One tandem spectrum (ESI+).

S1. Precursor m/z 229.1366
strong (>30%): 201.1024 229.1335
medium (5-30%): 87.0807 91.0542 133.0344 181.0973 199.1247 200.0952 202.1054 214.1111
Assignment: Mass differences fit C2H4 to 201.1024, CH2O to 199.1247. Low-mass fragments fit 87.0807 C5H11O+. Ranked ion formulas (unconfirmed): C14H17N2O+ 0.36. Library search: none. Retention 30.6 min.

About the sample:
MS platform: maXis
Preparation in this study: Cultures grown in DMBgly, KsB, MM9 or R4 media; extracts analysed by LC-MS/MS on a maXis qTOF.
Sample metadata: run type: medium control; medium: MM9
Dataset: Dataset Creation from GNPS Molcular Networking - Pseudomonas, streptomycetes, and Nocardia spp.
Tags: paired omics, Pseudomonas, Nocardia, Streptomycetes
